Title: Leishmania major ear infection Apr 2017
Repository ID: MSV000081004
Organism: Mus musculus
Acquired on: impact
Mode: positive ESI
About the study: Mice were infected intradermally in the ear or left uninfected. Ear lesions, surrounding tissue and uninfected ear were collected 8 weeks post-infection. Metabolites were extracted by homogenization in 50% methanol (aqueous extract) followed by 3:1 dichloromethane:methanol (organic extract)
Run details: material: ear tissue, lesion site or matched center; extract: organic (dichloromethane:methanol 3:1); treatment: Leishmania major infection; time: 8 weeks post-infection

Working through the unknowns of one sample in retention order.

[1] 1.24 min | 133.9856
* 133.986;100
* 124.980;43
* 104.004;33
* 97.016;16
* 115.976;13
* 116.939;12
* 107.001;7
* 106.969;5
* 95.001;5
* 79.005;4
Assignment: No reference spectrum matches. No formula scored well. Neutral losses: H2O to 115.976.

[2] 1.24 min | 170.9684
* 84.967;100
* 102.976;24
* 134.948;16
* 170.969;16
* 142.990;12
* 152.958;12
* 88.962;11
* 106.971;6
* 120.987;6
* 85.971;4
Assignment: Reads as inorganic or metal-containing ion.

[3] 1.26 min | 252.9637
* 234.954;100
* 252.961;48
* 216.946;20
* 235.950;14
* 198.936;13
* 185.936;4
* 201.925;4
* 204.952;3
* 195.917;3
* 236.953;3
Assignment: Reads as inorganic or metal-containing ion.

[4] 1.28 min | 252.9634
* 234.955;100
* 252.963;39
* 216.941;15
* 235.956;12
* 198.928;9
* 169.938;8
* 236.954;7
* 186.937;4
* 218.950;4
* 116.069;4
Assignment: Reads as inorganic or metal-containing ion.

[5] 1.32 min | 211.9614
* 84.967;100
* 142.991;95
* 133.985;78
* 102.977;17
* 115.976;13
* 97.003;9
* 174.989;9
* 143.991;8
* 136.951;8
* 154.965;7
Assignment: Reads as inorganic or metal-containing ion.

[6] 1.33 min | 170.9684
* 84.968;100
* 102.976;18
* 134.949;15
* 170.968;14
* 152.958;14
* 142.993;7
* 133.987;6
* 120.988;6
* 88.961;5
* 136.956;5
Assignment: Reads as inorganic or metal-containing ion.

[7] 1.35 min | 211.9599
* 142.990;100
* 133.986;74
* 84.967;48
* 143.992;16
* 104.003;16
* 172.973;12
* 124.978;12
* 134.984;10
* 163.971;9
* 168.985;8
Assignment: Reads as inorganic or metal-containing ion.

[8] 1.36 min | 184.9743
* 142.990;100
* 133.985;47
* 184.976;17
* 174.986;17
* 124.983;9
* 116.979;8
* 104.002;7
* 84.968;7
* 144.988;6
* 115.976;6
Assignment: Reads as inorganic or metal-containing ion.

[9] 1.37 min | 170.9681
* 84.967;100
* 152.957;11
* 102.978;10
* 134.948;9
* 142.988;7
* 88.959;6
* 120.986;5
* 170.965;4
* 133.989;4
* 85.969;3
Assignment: Reads as inorganic or metal-containing ion.

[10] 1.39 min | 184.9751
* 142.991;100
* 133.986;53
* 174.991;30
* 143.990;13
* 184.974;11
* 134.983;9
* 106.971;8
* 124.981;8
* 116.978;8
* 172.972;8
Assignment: Reads as inorganic or metal-containing ion.

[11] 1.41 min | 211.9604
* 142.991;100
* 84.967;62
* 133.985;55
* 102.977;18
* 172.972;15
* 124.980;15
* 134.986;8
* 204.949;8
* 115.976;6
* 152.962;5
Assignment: Reads as inorganic or metal-containing ion.

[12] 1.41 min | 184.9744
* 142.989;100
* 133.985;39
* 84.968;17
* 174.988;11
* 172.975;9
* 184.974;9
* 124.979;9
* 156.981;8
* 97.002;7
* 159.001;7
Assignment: Reads as inorganic or metal-containing ion.

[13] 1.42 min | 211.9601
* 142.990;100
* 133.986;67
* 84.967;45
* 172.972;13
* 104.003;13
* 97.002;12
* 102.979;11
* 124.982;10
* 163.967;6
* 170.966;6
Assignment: Reads as inorganic or metal-containing ion.

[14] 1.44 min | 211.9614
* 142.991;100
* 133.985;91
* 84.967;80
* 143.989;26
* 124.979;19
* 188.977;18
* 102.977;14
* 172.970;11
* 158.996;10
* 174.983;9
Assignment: Reads as inorganic or metal-containing ion.

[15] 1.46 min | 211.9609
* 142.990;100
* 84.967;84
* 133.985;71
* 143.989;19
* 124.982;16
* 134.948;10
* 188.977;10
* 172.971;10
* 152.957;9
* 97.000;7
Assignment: Reads as inorganic or metal-containing ion.

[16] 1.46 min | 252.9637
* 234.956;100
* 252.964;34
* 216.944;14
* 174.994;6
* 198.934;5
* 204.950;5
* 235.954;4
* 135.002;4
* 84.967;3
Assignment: Reads as inorganic or metal-containing ion.

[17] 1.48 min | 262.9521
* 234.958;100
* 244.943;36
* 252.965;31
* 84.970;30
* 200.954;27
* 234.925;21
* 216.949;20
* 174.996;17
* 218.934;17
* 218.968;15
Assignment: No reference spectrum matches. No formula scored well. Neutral losses: H2O to 244.943, CO to 234.958, CH2O2 to 216.949.

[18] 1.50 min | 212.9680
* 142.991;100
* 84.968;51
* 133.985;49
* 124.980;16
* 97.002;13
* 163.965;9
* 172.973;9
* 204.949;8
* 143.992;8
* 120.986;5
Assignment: Reads as inorganic or metal-containing ion.

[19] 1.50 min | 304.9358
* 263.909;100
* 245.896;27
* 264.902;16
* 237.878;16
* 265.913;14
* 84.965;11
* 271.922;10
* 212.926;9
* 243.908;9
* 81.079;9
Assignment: Reads as inorganic or metal-containing ion. A better scan would help confirm this.

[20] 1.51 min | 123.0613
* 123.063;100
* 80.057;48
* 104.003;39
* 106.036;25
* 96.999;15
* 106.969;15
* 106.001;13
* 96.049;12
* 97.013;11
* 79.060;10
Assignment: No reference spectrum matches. No formula scored well. Neutral losses: NH3 to 106.036.

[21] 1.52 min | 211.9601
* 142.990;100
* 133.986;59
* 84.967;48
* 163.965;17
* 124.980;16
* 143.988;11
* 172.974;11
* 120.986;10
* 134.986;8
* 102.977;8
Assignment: Reads as inorganic or metal-containing ion.

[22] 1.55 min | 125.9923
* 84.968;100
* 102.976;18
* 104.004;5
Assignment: Reads as inorganic or metal-containing ion.

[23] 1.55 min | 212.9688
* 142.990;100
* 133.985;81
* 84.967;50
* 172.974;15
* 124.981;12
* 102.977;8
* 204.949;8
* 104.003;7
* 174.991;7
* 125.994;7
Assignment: Reads as inorganic or metal-containing ion.

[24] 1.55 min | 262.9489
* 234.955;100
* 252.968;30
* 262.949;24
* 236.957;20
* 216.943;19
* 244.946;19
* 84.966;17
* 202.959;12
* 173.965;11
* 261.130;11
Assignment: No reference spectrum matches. No formula scored well. Neutral losses: CO to 234.955, CH2O2 to 216.943.

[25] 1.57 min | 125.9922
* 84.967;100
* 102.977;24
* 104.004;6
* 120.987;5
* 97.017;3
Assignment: Reads as inorganic or metal-containing ion.

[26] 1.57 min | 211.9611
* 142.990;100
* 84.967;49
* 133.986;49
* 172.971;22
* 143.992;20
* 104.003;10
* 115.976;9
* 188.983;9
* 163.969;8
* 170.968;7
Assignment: Reads as inorganic or metal-containing ion.

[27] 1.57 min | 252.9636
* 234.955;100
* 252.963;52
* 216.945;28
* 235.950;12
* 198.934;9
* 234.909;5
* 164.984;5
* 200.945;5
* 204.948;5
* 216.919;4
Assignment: Reads as inorganic or metal-containing ion.

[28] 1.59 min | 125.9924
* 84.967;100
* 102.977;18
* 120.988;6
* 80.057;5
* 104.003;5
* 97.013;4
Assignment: Reads as inorganic or metal-containing ion.

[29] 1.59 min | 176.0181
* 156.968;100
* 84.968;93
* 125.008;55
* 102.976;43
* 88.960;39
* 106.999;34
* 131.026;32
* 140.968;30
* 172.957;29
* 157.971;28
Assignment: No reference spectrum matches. No formula scored well.

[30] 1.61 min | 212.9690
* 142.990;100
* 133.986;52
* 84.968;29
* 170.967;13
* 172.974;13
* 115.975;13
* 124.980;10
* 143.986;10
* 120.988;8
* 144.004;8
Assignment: Reads as inorganic or metal-containing ion.
